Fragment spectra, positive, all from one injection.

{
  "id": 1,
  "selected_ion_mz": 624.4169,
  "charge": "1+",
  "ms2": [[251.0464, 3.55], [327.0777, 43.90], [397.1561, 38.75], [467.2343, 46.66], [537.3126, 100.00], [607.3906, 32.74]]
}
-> Ion C38H59NO4P+, likely [M+NH4]+ of C38H55O4P; structure open. (p = 0.78). Elutes at 750 s.
Candidates for C38H55O4P [M+NH4]+, with the chance of each: CCC(C)(C)c1ccc(OP(=O)(Oc2ccccc2)Oc2ccc(C(C)(C)CC)cc2C(C)(C)CC)c(C(C)(C)CC)c1 (in silico) (0.12) | CCC(C)(C)c1ccc(OP(=O)(Oc2ccc(C(C)(C)CC)cc2)Oc2ccc(C(C)(C)CC)cc2C(C)(C)CC)cc1 (in silico) (0.03) | not listed (0.85)
Peaks: 607.3906: C38H56O4P+ (loss of NH3) | 537.3126: C33H46O4P+ (loss of C5H13N) | 467.2343: C28H36O4P+ | 397.1561: C23H26O4P+

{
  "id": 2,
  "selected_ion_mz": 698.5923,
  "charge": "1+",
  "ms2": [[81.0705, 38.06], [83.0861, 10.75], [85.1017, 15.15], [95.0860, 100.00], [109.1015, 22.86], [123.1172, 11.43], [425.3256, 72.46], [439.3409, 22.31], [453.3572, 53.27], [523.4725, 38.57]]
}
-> Best ion formula, uncertain: C41H80NO7+. Elutes at 697 s.
Peaks: 523.4725: C33H63O4+ | 453.3572: C27H49O5+ | 123.1172: C9H15+ | 109.1015: C8H13+ | 95.0860: C7H11+ | 85.1017: C6H13+ | 83.0861: C6H11+ | 81.0705: C6H9+

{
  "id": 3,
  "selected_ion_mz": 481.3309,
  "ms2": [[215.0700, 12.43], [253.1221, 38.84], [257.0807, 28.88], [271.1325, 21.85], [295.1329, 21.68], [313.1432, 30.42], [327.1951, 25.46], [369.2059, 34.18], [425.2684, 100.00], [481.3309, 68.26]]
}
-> Best ion formula, uncertain: C31H45O4+. (p = 0.78). Elutes at 686 s.
Peaks: 481.3309: C31H45O4+ precursor | 425.2684: C27H37O4+ (loss of C4H8) | 369.2059: C23H29O4+ | 313.1432: C19H21O4+ | 295.1329: C19H19O3+ | 271.1325: C17H19O3+ | 257.0807: C15H13O4+ | 253.1221: C17H17O2+ | 215.0700: C13H11O3+

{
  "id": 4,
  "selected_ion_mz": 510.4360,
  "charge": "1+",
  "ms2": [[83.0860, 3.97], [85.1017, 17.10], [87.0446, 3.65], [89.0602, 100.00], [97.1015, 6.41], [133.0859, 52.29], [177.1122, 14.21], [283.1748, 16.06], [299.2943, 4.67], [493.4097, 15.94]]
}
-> Tentatively CCCCCCCCCCCCCCCOCCOCCOCCOCCOCCOCCO or a related isomer (C27H56O7, [M+NH4]+). Likely class: Organooxygen compounds. (p = 0.50). Elutes at 692 s.
Candidates for C27H56O7 [M+NH4]+, with the chance of each: CCCCCCCCCCCCCCCOCCOCCOCCOCCOCCOCCO (0.50) | not listed (0.50)
Peaks: 493.4097: C27H57O7+ (loss of NH3) | 97.1015: C7H13+ | 85.1017: C6H13+

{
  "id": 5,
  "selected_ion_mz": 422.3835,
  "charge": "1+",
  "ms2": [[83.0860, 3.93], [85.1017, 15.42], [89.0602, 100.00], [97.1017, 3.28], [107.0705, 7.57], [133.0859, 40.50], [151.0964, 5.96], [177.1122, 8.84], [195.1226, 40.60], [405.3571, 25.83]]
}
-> Tentatively 2-[2-[2-(2-pentadecoxyethoxy)ethoxy]ethoxy]ethanol, CCCCCCCCCCCCCCCOCCOCCOCCOCCO or a related isomer (C23H48O5, [M+NH4]+). Likely class: Organooxygen compounds. (p = 0.52). Elutes at 693 s.
Candidates for C23H48O5 [M+NH4]+, with the chance of each: 2-[2-[2-(2-pentadecoxyethoxy)ethoxy]ethoxy]ethanol, CCCCCCCCCCCCCCCOCCOCCOCCOCCO (0.52) | not listed (0.48)
Peaks: 195.1226: C8H19O5+ | 151.0964: C6H15O4+ | 107.0705: C4H11O3+ | 85.1017: C6H13+

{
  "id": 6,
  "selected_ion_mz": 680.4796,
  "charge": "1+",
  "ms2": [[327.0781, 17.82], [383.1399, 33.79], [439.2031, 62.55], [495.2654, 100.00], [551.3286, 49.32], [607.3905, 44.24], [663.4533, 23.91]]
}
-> Composition C42H67NO4P+; not identified further. Elutes at 764 s.

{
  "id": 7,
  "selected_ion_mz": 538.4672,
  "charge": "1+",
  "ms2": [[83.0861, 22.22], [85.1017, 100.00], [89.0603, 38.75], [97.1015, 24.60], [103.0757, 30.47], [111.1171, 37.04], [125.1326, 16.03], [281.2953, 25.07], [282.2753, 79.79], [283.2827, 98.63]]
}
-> Ion C29H64NO7+, likely [M+NH4]+ of C29H60O7; structure open. Likely class: Organooxygen compounds. This scan alone may not settle the call. (p = 0.86). Elutes at 695 s.
Peaks: 125.1326: C9H17+ | 111.1171: C8H15+ | 103.0757: C5H11O2+ | 97.1015: C7H13+ | 85.1017: C6H13+ | 83.0861: C6H11+

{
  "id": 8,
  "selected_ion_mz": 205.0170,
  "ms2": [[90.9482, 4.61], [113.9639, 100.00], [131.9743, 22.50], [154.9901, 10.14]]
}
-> Likely inorganic or metal-containing ion. (p = 0.80). Elutes at 787 s.

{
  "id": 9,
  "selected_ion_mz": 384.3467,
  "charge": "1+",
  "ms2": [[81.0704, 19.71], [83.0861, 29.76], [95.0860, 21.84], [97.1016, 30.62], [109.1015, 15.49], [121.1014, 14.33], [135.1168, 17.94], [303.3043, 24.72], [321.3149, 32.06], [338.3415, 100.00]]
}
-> Ion C23H46NO3+, likely [M+H]+ of C23H45NO3; structure open. (p = 0.98). Elutes at 688 s.
Candidates for C23H45NO3 [M+H]+, with the chance of each: 23-amino-23-oxotricosanoic acid, NC(=O)CCCCCCCCCCCCCCCCCCCCCC(=O)O (0.14) | not listed (0.86)
Peaks: 321.3149: C22H41O+ (loss of CH5NO2) | 135.1168: C10H15+ | 109.1015: C8H13+ | 97.1016: C7H13+ | 95.0860: C7H11+ | 83.0861: C6H11+ | 81.0704: C6H9+

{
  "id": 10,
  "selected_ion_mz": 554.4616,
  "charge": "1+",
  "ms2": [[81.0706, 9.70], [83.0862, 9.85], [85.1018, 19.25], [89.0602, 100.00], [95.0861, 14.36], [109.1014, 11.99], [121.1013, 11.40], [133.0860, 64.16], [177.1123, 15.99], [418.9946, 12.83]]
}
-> Ion C29H64NO8+, likely [M+NH4]+ of C29H60O8; structure open. Likely class: Organooxygen compounds. This scan alone may not settle the call. (p = 0.85). Elutes at 692 s.
Candidates for C29H60O8 [M+NH4]+, with the chance of each: CCCCCCCCOCC(C)OCC(C)OCC(C)OCC(C)OCC(C)OCC(C)OCC(C)O (in silico) (0.10) | not listed (0.90)
Peaks: 109.1014: C8H13+ | 95.0861: C7H11+ | 85.1018: C6H13+ | 83.0862: C6H11+ | 81.0706: C6H9+

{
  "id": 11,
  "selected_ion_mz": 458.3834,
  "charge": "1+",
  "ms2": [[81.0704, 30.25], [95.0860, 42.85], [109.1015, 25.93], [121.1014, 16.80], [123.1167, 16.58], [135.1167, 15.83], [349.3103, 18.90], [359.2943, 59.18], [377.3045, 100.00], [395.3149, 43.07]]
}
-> Ion C26H52NO5+, likely [M+NH4]+ of C26H48O5; structure open. (p = 0.98). Elutes at 703 s.
Peaks: 359.2943: C24H39O2+ (loss of C2H13NO3) | 349.3103: C23H41O2+ | 135.1167: C10H15+ | 123.1167: C9H15+ | 109.1015: C8H13+ | 95.0860: C7H11+ | 81.0704: C6H9+

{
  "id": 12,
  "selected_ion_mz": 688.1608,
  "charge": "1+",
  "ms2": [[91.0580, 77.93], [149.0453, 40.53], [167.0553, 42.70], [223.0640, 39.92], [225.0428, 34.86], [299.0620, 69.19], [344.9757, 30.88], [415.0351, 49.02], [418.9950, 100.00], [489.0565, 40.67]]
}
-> Low-mass fragments fit 149.0453 C5H9O5+. Elutes at 711 s.

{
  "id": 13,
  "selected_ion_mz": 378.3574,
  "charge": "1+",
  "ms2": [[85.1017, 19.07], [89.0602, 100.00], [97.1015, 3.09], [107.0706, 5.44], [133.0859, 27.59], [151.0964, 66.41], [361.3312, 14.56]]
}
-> Tentatively 2-[2-(2-pentadecoxyethoxy)ethoxy]ethanol, CCCCCCCCCCCCCCCOCCOCCOCCO or a related isomer (C21H44O4, [M+NH4]+). Likely class: Organooxygen compounds. (p = 0.66). Elutes at 694 s.
Candidates for C21H44O4 [M+NH4]+, with the chance of each: 2-[2-(2-pentadecoxyethoxy)ethoxy]ethanol, CCCCCCCCCCCCCCCOCCOCCOCCO (0.66) | not listed (0.34)
Peaks: 361.3312: C21H45O4+ (loss of NH3) | 151.0964: C6H15O4+ | 107.0706: C4H11O3+ | 85.1017: C6H13+

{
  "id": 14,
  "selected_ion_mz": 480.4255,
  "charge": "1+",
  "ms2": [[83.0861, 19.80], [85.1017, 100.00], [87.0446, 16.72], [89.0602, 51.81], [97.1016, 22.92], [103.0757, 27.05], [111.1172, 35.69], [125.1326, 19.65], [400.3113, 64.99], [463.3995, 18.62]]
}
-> Ion C26H58NO6+, likely [M+NH4]+ of C26H54O6; structure open. (p = 0.82). Elutes at 684 s.
Peaks: 463.3995: C26H55O6+ (loss of NH3) | 125.1326: C9H17+ | 111.1172: C8H15+ | 103.0757: C5H11O2+ | 97.1016: C7H13+ | 87.0446: C4H7O2+ | 85.1017: C6H13+ | 83.0861: C6H11+

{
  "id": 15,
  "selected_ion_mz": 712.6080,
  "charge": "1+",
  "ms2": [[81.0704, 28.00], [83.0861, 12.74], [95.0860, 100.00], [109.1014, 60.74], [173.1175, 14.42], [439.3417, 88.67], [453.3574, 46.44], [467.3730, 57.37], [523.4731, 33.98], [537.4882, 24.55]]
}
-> Best ion formula, uncertain: C42H82NO7+. Elutes at 760 s.
Peaks: 537.4882: C34H65O4+ | 523.4731: C33H63O4+ | 467.3730: C28H51O5+ | 453.3574: C27H49O5+ | 439.3417: C26H47O5+ | 173.1175: C9H17O3+ | 109.1014: C8H13+ | 95.0860: C7H11+ | 83.0861: C6H11+ | 81.0704: C6H9+

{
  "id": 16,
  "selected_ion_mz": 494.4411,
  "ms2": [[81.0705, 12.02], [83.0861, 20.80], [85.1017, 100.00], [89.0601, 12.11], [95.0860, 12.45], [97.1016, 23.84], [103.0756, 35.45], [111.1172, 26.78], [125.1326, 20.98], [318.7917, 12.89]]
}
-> Low-mass fragments fit 125.1326 C9H17+, 111.1172 C8H15+, 103.0756 C5H11O2+, 97.1016 C7H13+, 95.0860 C7H11+, 89.0601 C4H9O2+, 85.1017 C6H13+, 83.0861 C6H11+, 81.0705 C6H9+. Elutes at 701 s.

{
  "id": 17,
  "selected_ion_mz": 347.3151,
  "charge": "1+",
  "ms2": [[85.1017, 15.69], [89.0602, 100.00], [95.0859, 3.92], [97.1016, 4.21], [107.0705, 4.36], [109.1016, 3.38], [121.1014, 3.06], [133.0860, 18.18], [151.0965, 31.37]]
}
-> [M+H]+ of C20H42O4; probably 2-[2-(2-tetradecoxyethoxy)ethoxy]ethanol, CCCCCCCCCCCCCCOCCOCCOCCO or a near isomer. Likely class: Organooxygen compounds. (p = 0.72). Elutes at 680 s.
Candidates for C20H42O4 [M+H]+, with the chance of each: 2-[2-(2-tetradecoxyethoxy)ethoxy]ethanol, CCCCCCCCCCCCCCOCCOCCOCCO (0.72) | not listed (0.28)
Peaks: 151.0965: C6H15O4+ | 107.0705: C4H11O3+ | 97.1016: C7H13+ | 85.1017: C6H13+

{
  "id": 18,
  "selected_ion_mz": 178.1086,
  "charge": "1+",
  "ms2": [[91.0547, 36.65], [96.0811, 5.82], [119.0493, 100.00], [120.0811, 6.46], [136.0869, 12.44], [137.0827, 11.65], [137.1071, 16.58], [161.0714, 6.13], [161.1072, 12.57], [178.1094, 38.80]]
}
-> Best ion formula, uncertain: C8H12N5+. Elutes at 784 s.

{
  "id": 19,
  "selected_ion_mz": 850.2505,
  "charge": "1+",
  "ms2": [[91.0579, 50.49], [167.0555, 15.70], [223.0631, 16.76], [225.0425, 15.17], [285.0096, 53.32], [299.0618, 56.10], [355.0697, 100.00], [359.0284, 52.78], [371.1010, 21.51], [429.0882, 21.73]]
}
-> Likely siloxane background ion. (p = 0.95). Elutes at 687 s.

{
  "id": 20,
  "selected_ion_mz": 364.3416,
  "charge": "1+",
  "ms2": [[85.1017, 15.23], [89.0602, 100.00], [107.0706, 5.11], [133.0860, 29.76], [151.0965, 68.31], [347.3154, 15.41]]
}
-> Tentatively 2-[2-(2-tetradecoxyethoxy)ethoxy]ethanol, CCCCCCCCCCCCCCOCCOCCOCCO or a related isomer (C20H42O4, [M+NH4]+). Likely class: Organooxygen compounds. (p = 0.61). Elutes at 680 s.
Candidates for C20H42O4 [M+NH4]+, with the chance of each: 2-[2-(2-tetradecoxyethoxy)ethoxy]ethanol, CCCCCCCCCCCCCCOCCOCCOCCO (0.61) | not listed (0.39)
Peaks: 347.3154: C20H43O4+ (loss of NH3) | 151.0965: C6H15O4+ | 107.0706: C4H11O3+ | 85.1017: C6H13+

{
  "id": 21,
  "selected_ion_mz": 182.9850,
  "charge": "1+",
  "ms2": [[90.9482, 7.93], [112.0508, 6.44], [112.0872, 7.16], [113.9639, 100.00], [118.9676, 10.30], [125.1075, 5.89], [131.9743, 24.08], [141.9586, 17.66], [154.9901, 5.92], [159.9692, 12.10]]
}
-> No annotation. Elutes at 755 s.

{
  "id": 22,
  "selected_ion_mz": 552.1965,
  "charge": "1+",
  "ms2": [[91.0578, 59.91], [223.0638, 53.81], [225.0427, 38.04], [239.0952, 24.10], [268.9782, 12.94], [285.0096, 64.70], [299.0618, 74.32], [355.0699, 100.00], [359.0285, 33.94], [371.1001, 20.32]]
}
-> Likely siloxane background ion. (p = 0.95). Elutes at 736 s.

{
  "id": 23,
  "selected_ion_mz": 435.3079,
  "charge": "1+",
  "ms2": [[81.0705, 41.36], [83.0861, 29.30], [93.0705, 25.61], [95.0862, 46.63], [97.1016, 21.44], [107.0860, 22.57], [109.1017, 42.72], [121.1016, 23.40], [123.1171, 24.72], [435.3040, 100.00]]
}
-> Low-mass fragments fit 123.1171 C9H15+, 109.1017 C8H13+, 107.0860 C8H11+, 97.1016 C7H13+, 95.0862 C7H11+, 93.0705 C7H9+, 83.0861 C6H11+, 81.0705 C6H9+. Candidate ion formulas, none certain: C24H44NaO5+ (score 0.18, explains 100%). Elutes at 686 s.

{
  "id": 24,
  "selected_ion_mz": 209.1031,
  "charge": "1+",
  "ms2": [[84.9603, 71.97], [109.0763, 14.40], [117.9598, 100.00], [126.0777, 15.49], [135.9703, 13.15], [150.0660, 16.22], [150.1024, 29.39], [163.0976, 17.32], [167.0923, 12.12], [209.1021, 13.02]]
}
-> Ion C9H13N4O2+, likely [M+H]+ of C9H12N4O2; structure open. Some main peaks are unassigned, so the spectrum may be mixed. Elutes at 784 s.

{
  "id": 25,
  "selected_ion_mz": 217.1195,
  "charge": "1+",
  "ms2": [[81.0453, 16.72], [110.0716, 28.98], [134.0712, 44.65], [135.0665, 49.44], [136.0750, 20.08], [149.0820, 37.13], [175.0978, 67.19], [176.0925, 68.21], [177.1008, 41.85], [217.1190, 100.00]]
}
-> Best ion formula, uncertain: C10H13N6+. (p = 0.74). Elutes at 774 s.
Peaks: 217.1190: C10H13N6+ precursor | 177.1008: C8H11N5+• | 176.0925: C8H10N5+ (loss of C2H3N) | 175.0978: C9H11N4+ (loss of CH2N2) | 149.0820: C7H9N4+ (loss of C3H4N2) | 136.0750: C6H8N4+• | 135.0665: C6H7N4+ (loss of C4H6N2) | 134.0712: C7H8N3+ (loss of C3H5N3) | 110.0716: C5H8N3+ | 81.0453: C4H5N2+

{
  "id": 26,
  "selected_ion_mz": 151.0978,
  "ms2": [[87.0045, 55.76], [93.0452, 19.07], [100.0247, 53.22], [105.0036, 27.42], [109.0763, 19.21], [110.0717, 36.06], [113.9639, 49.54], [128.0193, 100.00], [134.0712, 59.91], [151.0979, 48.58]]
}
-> Composition C7H11N4+; not identified further. This scan alone may not settle the call. Some main peaks are unassigned, so the spectrum may be mixed. Elutes at 784 s.

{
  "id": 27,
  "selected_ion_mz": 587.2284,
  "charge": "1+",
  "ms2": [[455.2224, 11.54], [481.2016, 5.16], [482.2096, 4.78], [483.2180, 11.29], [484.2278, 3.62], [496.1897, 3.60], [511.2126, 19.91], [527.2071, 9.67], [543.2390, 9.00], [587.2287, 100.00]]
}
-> Ion C35H31N4O5+, likely [M+H]+ of C35H30N4O5; structure open. Likely class: Tetrapyrroles and derivatives. (p = 0.73). Elutes at 685 s.
Candidates for C35H30N4O5 [M+H]+, with the chance of each: C=CC1=C(C)c2cc3[nH]c(c(C=CC(=O)O)c3C)c3c4nc(cc5[nH]c(cc1n2)c(C)c5C=C)C(C)=C4C(=O)C3C(=O)OC (0.44) | not listed (0.56)
Peaks: 587.2287: C35H31N4O5+ precursor | 543.2390: C34H31N4O3+ (loss of CO2) | 511.2126: C33H27N4O2+ (loss of C2H4O3) | 496.1897: C32H24N4O2+• | 484.2278: C34H30NO2+ | 482.2096: C29H28N3O4+ | 481.2016: C31H29O5+

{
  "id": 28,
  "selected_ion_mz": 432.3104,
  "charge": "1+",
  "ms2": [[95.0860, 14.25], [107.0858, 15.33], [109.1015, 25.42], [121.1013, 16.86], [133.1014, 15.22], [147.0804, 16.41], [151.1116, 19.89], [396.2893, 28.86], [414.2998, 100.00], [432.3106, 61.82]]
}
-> Composition C26H42NO4+; not identified further. (p = 1.00). Elutes at 683 s.
Peaks: 432.3106: C26H42NO4+ precursor | 151.1116: C10H15O+ | 147.0804: C10H11O+ | 109.1015: C8H13+ | 107.0858: C8H11+ | 95.0860: C7H11+

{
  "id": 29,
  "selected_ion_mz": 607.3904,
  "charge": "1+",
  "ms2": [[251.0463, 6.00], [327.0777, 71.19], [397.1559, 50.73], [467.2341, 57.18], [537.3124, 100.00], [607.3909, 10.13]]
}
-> Ion C38H56O4P+, likely [M+H]+ of C38H55O4P; structure open. Elutes at 749 s.

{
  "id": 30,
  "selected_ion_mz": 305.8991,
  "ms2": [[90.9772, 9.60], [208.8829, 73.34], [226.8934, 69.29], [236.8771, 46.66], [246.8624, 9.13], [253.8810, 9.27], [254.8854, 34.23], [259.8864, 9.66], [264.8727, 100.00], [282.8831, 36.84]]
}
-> Likely inorganic or metal-containing ion. (p = 0.80). Elutes at 791 s.

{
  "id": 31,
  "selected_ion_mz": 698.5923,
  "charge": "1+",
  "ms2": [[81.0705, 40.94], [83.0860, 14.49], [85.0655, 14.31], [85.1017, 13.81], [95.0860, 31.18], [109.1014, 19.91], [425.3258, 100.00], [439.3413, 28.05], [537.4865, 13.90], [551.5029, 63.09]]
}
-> Ion C41H80NO7+, likely [M+NH4]+ of C41H76O7; structure open. Likely class: Glycerolipids. (p = 0.93). Elutes at 759 s.
Peaks: 425.3258: C25H45O5+ | 109.1014: C8H13+ | 95.0860: C7H11+ | 85.1017: C6H13+ | 85.0655: C5H9O+ | 83.0860: C6H11+ | 81.0705: C6H9+

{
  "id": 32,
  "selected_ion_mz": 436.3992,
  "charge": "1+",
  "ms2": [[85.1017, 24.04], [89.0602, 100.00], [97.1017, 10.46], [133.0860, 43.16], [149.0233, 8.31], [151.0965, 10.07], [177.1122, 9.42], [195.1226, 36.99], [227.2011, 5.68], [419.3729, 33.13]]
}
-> [M+NH4]+ of C24H50O5; probably 2-[2-[2-(2-hexadecoxyethoxy)ethoxy]ethoxy]ethanol, CCCCCCCCCCCCCCCCOCCOCCOCCOCCO or a near isomer. Likely class: Organooxygen compounds. (p = 0.72). Elutes at 711 s.
Candidates for C24H50O5 [M+NH4]+, with the chance of each: 2-[2-[2-(2-hexadecoxyethoxy)ethoxy]ethoxy]ethanol, CCCCCCCCCCCCCCCCOCCOCCOCCOCCO (0.72) | not listed (0.28)
Peaks: 419.3729: C24H51O5+ (loss of NH3) | 227.2011: C14H27O2+ | 195.1226: C8H19O5+ | 151.0965: C6H15O4+ | 97.1017: C7H13+ | 85.1017: C6H13+

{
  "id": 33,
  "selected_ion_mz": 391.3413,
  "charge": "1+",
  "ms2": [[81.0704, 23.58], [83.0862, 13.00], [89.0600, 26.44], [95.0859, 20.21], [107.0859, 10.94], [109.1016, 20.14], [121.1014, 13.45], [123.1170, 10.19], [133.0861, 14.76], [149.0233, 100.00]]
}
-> Ion C22H47O5+, likely [M+H]+ of C22H46O5; structure open. Likely class: Organooxygen compounds. (p = 0.95). Elutes at 681 s.
Candidates for C22H46O5 [M+H]+, with the chance of each: 2-[2-[2-(2-tetradecoxyethoxy)ethoxy]ethoxy]ethanol, CCCCCCCCCCCCCCOCCOCCOCCOCCO (0.27) | not listed (0.73)
Peaks: 123.1170: C9H15+ | 109.1016: C8H13+ | 107.0859: C8H11+ | 95.0859: C7H11+ | 83.0862: C6H11+ | 81.0704: C6H9+

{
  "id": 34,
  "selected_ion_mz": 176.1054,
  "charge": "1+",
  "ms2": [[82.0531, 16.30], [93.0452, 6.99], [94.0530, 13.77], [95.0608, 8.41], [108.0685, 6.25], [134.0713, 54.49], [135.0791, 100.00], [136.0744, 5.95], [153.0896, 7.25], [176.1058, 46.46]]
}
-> Low-mass fragments fit 134.0713 C7H8N3+. Elutes at 766 s.

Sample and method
Source given for the study: environmental samples
Instrument: Q Exactive
Preparation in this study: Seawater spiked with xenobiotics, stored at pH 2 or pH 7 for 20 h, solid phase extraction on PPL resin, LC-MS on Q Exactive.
Treatment: xenobiotic mix spike
Storage ph: 7
Material: seawater extracted on PPL resin
Setting: coastal seawater pier
Dose: 0 ng
Time: 20 h
Dataset: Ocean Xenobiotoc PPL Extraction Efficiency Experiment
